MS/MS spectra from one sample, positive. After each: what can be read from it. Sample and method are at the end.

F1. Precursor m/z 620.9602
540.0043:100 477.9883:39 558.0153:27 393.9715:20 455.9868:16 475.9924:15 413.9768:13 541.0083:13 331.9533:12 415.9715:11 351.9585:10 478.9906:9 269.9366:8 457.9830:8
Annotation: Likely inorganic or metal-containing ion. RT = 2.2 min

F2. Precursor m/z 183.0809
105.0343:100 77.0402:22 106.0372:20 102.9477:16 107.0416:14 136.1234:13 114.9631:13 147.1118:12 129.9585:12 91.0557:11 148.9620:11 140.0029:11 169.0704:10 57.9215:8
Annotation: Tentatively Benzophenone, O=C(c1ccccc1)c1ccccc1 or a related isomer (C13H10O, [M+H]+). Much of the strong signal is not assigned to this ion. RT = 5.7 min

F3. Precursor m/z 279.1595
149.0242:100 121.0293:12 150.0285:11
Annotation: Ion C16H23O4+, likely [M+H]+ of C16H22O4; structure open. Likely class: Benzene and substituted derivatives. This scan alone may not settle the call. RT = 7.1 min.
Ranked candidates for C16H22O4 [M+H]+: Diisobutyl phthalate, CC(C)COC(=O)c1ccccc1C(=O)OCC(C)C, p=0.09; MEHP, CCCCC(CC)COC(=O)c1ccccc1C(=O)O, p=0.04; none of these, p=0.87
Fragment ions: 149.0242: C8H5O3+; 121.0293: C7H5O2+

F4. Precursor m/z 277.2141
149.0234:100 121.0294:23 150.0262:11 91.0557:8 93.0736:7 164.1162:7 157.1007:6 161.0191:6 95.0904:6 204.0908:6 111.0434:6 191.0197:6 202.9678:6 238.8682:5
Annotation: Ion formula probably C18H29O2+. This scan alone may not settle the call. Much of the strong signal is not assigned to this ion. RT = 7.2 min

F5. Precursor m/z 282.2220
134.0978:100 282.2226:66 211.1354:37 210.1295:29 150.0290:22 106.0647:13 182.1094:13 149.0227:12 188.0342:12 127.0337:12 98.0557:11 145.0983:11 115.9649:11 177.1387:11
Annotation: Ion formula probably C20H28N+. RT = 8.5 min.
Ranked candidates for C20H27N [M+H]+: DBDPA, CC(C)(C)c1ccc(Nc2ccc(C(C)(C)C)cc2)cc1, p=0.41; N-phenyl-4-(2,4,4-trimethylpentan-2-yl)aniline, CC(C)(C)CC(C)(C)c1ccc(Nc2ccccc2)cc1, p=0.17; none of these, p=0.42
Fragment ions: 282.2226: C20H28N+ (precursor); 210.1295: C15H16N+; 134.0978: C9H12N+; 106.0647: C7H8N+

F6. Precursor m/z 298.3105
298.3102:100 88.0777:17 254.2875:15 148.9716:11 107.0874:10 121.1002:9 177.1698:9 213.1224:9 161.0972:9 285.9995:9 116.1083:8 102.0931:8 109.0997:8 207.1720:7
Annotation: Ion formula probably C19H40NO+. This scan alone may not settle the call. RT = 9.0 min

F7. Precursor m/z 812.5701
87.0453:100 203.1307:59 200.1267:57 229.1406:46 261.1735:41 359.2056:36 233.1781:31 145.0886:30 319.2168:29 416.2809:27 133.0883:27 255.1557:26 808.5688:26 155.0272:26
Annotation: By mass alone: 87.0453 C4H7O2+. RT = 10.0 min

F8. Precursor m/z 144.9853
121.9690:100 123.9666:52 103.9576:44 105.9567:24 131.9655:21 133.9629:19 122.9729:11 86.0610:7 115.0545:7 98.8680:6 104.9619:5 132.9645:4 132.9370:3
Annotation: Likely inorganic or metal-containing ion. RT = 10.1 min

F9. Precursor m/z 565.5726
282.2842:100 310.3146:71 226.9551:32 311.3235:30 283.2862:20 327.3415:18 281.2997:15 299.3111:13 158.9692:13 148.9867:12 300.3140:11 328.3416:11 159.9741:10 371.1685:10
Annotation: Ion formula probably C36H73N2O2+. This scan alone may not settle the call. Much of the strong signal is not assigned to this ion. RT = 10.2 min

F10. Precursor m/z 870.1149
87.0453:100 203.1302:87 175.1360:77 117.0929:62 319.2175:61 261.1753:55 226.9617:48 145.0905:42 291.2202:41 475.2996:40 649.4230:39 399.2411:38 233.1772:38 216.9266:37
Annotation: By mass alone: 117.0929 C6H13O2+, 87.0453 C4H7O2+. RT = 10.4 min

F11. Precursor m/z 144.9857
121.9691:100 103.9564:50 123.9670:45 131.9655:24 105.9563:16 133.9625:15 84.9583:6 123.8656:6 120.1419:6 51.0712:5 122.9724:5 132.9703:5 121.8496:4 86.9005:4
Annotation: Likely inorganic or metal-containing ion. RT = 10.6 min

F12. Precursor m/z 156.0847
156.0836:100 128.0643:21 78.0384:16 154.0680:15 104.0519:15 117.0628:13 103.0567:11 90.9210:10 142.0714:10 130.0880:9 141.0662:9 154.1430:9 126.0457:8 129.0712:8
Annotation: Precursor loses C6H6 to 78.0384. Ranked ion formulas (unconfirmed): C8H14NS+ (score 0.50, explains 42%). RT = 11.0 min

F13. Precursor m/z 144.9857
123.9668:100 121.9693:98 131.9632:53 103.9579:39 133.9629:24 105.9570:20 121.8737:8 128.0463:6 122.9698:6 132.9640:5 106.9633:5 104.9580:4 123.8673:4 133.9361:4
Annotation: Likely inorganic or metal-containing ion. RT = 11.1 min

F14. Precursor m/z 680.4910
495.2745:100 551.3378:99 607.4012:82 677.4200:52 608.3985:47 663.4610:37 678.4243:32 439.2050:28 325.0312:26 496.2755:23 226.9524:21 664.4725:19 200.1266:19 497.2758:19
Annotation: Precursor loses NH3 to 663.4610. RT = 11.5 min

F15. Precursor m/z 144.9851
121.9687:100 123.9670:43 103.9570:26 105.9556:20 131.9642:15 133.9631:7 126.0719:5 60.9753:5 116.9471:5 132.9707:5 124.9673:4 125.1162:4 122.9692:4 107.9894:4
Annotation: Likely inorganic or metal-containing ion. RT = 11.7 min

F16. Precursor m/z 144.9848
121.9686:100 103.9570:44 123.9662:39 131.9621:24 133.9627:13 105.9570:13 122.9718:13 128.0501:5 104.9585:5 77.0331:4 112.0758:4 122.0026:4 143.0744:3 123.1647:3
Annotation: Likely inorganic or metal-containing ion. RT = 12.2 min

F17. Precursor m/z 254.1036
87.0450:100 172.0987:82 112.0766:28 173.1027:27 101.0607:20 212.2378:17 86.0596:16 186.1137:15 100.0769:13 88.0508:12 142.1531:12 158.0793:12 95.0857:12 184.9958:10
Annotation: Ranked ion formulas (unconfirmed): C12H16NO5+ (score 0.65, explains 62%). Under C12H16NO5+: peaks explained: 172.0987 C8H14NO3+, 112.0766 C6H10NO+, 101.0607 C5H9O2+, 100.0769 C5H10NO+, 95.0857 C7H11+, 87.0450 C4H7O2+, 86.0596 C4H8NO+. RT = 12.4 min

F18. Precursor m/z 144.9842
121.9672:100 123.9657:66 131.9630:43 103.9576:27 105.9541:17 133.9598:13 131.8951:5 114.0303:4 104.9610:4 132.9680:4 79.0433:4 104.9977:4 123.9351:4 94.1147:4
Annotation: Likely inorganic or metal-containing ion. RT = 12.8 min

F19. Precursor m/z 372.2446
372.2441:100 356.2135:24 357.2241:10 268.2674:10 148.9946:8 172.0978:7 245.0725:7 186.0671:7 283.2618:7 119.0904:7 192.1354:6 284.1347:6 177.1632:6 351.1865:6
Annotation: Ion formula probably C25H30N3+. RT = 12.9 min

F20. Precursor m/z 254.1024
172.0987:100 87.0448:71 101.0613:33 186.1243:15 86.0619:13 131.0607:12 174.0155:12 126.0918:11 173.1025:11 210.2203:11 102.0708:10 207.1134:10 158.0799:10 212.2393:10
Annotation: Ion C10H17NNaO5+, likely [M+Na]+ of C10H17NO5; structure open. Likely class: Carboxylic acids and derivatives. This scan alone may not settle the call. RT = 13.0 min.
Ranked candidates for C10H17NO5 [M+Na]+: 2-[acetyl(2-acetyloxyethyl)amino]ethyl acetate, CC(=O)OCCN(CCOC(C)=O)C(C)=O, p=0.37; none of these, p=0.63
Fragment ions: 172.0987: C8H14NO3+; 126.0918: C7H12NO+; 101.0613: C5H9O2+; 87.0448: C4H7O2+

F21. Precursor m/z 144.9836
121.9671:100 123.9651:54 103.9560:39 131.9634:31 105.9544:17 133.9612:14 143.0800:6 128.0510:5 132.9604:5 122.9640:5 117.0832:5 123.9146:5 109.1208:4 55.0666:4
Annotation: Likely inorganic or metal-containing ion. RT = 13.3 min

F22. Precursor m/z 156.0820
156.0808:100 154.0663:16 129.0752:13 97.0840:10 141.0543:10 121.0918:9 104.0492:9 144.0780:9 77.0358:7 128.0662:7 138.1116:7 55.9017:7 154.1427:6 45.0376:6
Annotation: Ion C11H10N+, likely [M+H]+ of C11H9N; structure open. RT = 13.4 min

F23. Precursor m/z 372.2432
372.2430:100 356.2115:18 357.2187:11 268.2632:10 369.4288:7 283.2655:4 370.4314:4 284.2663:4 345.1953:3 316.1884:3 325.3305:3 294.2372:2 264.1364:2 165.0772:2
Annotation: Ion formula probably C25H30N3+. RT = 13.8 min

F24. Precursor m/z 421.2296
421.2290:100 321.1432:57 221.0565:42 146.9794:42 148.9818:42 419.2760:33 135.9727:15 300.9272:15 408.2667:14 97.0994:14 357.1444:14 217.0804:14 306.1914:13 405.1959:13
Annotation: [M+Na]+ of C18H39O7P; best candidate, uncertain: Tri(butoxyethyl)phosphate, CCCCOCCOP(=O)(OCCOCCCC)OCCOCCCC. Much of the strong signal is not assigned to this ion. RT = 13.8 min

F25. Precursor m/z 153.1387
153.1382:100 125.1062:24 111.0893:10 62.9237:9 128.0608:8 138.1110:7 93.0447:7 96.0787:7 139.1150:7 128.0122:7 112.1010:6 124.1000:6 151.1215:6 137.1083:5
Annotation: Ion formula C9H17N2+; adduct and structure open. RT = 14.0 min

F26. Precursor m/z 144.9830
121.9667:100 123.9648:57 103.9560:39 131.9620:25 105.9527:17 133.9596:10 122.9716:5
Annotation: Likely inorganic or metal-containing ion. RT = 14.0 min

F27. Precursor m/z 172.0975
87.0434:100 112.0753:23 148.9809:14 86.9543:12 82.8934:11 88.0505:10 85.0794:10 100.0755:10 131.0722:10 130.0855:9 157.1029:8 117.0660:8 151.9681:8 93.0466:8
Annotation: Ion C8H14NO3+, likely [M+H]+ of C8H13NO3; structure open. RT = 14.0 min.
Fragment ions: 131.0722: C6H11O3+; 130.0855: C6H12NO2+; 112.0753: C6H10NO+; 100.0755: C5H10NO+; 87.0434: C4H7O2+

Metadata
Mass spectrometer: maXis
Sample metadata: method: RPLC positive mode, maXis impact HD; run type: blank
Dataset: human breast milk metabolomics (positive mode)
Keywords: breast milk, prenatal, drugs
